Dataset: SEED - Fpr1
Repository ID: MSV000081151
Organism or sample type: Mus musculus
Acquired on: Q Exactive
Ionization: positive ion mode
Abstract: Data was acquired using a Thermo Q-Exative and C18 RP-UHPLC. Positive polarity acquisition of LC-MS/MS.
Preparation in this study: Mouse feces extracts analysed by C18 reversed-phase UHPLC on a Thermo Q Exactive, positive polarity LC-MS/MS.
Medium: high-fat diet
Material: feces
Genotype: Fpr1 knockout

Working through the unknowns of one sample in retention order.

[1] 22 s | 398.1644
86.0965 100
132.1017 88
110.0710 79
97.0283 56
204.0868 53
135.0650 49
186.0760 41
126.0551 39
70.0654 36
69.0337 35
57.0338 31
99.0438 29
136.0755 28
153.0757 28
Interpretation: Fragments with one fitting formula: 153.0757 C5H13O5+, 136.0755 C8H10NO+, 132.1017 C6H14NO2+, 126.0551 C6H8NO2+, 110.0710 C5H8N3+, 99.0438 C5H7O2+, 97.0283 C5H5O2+, 86.0965 C5H12N+, 70.0654 C4H8N+, 69.0337 C4H5O+, 57.0338 C3H5O+. Often a marker: 136.0755 (tyrosine immonium), 110.0710 (histidine immonium), 86.0965 (leucine or isoleucine immonium); isomers are possible.

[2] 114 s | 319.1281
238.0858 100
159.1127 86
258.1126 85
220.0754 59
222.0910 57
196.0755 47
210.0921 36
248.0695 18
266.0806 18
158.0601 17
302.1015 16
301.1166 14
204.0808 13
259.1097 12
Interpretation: Ion formula C16H19N2O5+; adduct and structure open. A better scan would help confirm this. (p = 0.95).
Assigned peaks: m/z 158.0601 C10H8NO+ (C6H11NO4 lost); m/z 196.0755 C13H10NO+ (C3H9NO4 lost); m/z 204.0808 C15H10N+ (CH9NO5 lost); m/z 210.0921 C14H12NO+ (C2H7NO4 lost); m/z 220.0754 C15H10NO+ (CH9NO4 lost); m/z 222.0910 C15H12NO+ (CH7NO4 lost); m/z 238.0858 C15H12NO2+ (CH7NO3 lost); m/z 258.1126 C15H16NO3+ (CH3NO2 lost); m/z 266.0806 C16H12NO3+ (2 H2O + NH3 lost); m/z 302.1015 C16H16NO5+ (NH3 lost)

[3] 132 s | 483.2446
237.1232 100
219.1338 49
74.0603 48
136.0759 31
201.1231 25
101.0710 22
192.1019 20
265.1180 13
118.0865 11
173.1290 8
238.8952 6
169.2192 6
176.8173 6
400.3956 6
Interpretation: Fragments with one fitting formula: 136.0759 C8H10NO+, 118.0865 C5H12NO2+, 101.0710 C4H9N2O+, 74.0603 C3H8NO+. Often a marker: 136.0759 (tyrosine immonium); isomers are possible. Candidate ion formulas, none certain: C22H35N4O8+, score 0.20.

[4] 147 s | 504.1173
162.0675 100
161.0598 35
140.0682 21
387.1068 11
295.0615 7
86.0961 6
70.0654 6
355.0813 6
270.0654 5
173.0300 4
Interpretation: Fragments with one fitting formula: 86.0961 C5H12N+, 70.0654 C4H8N+. Candidate ion formulas, none certain: C25H24NNaO7P+, score 0.18.

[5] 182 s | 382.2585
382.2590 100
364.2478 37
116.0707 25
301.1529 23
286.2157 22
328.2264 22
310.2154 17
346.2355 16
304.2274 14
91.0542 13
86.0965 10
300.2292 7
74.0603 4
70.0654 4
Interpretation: Ion C21H36NO5+, likely [M+H]+ of C21H35NO5; structure open. (p = 0.74).
Assigned peaks: m/z 70.0654 C4H8N+; m/z 74.0603 C3H8NO+; m/z 86.0965 C5H12N+; m/z 91.0542 C7H7+; m/z 116.0707 C5H10NO2+; m/z 286.2157 C19H28NO+ (C2H8O4 lost); m/z 304.2274 C19H30NO2+ (C2H6O3 lost); m/z 310.2154 C21H28NO+ (H8O4 lost); m/z 328.2264 C21H30NO2+ (3 H2O lost); m/z 364.2478 C21H34NO4+ (H2O lost); m/z 382.2590 C21H36NO5+ precursor
Chance of each structure for C21H35NO5 [M+H]+: OCC1C(O)C(O)C(O)C(O)N1CCCCCCCCCc1ccccc1 (0.06); OCC1NC(CCCCCCCCCc2ccc(O)cc2)C(O)C(O)C1O (0.05); none of these (0.89)

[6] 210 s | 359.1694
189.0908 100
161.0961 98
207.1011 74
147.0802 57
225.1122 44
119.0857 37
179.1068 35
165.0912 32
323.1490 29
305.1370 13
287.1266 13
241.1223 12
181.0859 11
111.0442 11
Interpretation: Ion C17H27O8+, likely [M+H]+ of C17H26O8; structure open. (p = 0.76).
Assigned peaks: m/z 111.0442 C6H7O2+; m/z 119.0857 C9H11+; m/z 147.0802 C10H11O+; m/z 161.0961 C11H13O+ (C6H14O7 lost); m/z 165.0912 C10H13O2+ (C7H14O6 lost); m/z 179.1068 C11H15O2+ (C6H12O6 lost); m/z 181.0859 C10H13O3+ (C7H14O5 lost); m/z 189.0908 C12H13O2+ (C5H14O6 lost); m/z 207.1011 C12H15O3+ (C5H12O5 lost); m/z 225.1122 C12H17O4+ (C5H10O4 lost); m/z 241.1223 C16H17O2+ (CH10O6 lost); m/z 287.1266 C17H19O4+ (H8O4 lost); m/z 323.1490 C17H23O6+ (2 H2O lost)

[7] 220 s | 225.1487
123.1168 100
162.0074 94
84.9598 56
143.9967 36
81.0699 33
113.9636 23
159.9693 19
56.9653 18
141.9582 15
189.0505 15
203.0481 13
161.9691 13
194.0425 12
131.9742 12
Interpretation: Ion formula C13H21O3+; adduct and structure open. A better scan would help confirm this. Much of the strong signal is not assigned to this ion.

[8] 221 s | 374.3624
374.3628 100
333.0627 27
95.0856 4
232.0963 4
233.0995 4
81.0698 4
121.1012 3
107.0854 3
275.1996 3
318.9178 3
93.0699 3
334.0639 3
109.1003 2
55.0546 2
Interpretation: Fragments with one fitting formula: 121.1012 C9H13+, 107.0854 C8H11+, 95.0856 C7H11+, 93.0699 C7H9+, 81.0698 C6H9+, 55.0546 C4H7+.

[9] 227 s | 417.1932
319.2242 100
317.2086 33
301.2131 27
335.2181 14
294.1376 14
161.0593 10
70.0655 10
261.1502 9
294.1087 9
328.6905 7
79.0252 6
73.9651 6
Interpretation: Tentative composition C18H34NaO7S+. Another ion of the same compound would help confirm this. (p = 0.58).
Assigned peaks: m/z 161.0593 C10H9O2+; m/z 319.2242 C18H32NaO3+ (H2O4S lost); m/z 335.2181 C18H32NaO4+ (H2O3S lost)

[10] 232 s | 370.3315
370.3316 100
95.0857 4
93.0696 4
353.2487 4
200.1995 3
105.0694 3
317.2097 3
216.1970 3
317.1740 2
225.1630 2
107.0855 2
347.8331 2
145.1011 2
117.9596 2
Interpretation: Tentative composition C22H44NO3+. (p = 0.89).
Assigned peaks: m/z 93.0696 C7H9+; m/z 95.0857 C7H11+; m/z 105.0694 C8H9+; m/z 107.0855 C8H11+; m/z 145.1011 C11H13+; m/z 370.3316 C22H44NO3+ precursor

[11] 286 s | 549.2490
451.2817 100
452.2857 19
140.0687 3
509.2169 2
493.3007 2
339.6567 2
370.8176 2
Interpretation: Tentative composition C27H42NaO8S+. (p = 0.65).
Assigned peaks: m/z 451.2817 C27H40NaO4+ (H2O4S lost)

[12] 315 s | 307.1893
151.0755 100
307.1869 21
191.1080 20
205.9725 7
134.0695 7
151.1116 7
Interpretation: Ion C18H27O4+, likely [M+H]+ of C18H26O4; structure open. A better scan would help confirm this. (p = 0.79).
Assigned peaks: m/z 151.0755 C9H11O2+ (C9H16O2 lost); m/z 151.1116 C10H15O+ (C8H12O3 lost); m/z 307.1869 C18H27O4+ precursor
Chance of each structure for C18H26O4 [M+H]+: 5'-Carboxy-gamma-chromanol, Cc1c(O)cc2c(c1C)OC(C)(CCCC(C)C(=O)O)CC2 (0.39); none of these (0.61)

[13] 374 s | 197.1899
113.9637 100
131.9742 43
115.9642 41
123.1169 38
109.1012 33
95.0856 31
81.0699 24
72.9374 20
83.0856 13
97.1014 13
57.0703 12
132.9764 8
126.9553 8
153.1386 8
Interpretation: Ion formula C13H25O+; adduct and structure open. Much of the strong signal is not assigned to this ion.

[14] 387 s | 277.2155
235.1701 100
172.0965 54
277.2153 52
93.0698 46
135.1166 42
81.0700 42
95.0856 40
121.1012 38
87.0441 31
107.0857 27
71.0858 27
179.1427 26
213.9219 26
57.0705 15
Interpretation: Tentative composition C18H29O2+. (p = 0.88).
Assigned peaks: m/z 57.0705 C4H9+; m/z 71.0858 C5H11+; m/z 81.0700 C6H9+ (C12H20O2 lost); m/z 87.0441 C4H7O2+ (C14H22 lost); m/z 93.0698 C7H9+ (C11H20O2 lost); m/z 95.0856 C7H11+ (C11H18O2 lost); m/z 107.0857 C8H11+ (C10H18O2 lost); m/z 121.1012 C9H13+ (C9H16O2 lost); m/z 135.1166 C10H15+ (C8H14O2 lost); m/z 179.1427 C12H19O+ (C6H10O lost); m/z 235.1701 C15H23O2+ (C3H6 lost); m/z 277.2153 C18H29O2+ precursor

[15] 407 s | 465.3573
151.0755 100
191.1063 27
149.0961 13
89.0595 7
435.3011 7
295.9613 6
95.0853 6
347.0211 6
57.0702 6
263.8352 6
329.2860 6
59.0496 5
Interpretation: Tentative composition C28H49O5+. (p = 0.74).
Assigned peaks: m/z 57.0702 C4H9+; m/z 59.0496 C3H7O+; m/z 95.0853 C7H11+; m/z 149.0961 C10H13O+; m/z 151.0755 C9H11O2+; m/z 191.1063 C12H15O2+

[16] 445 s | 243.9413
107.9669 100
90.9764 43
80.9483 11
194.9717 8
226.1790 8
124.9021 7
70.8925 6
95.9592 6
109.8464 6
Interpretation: Reads as inorganic or metal-containing ion. (p = 0.80)
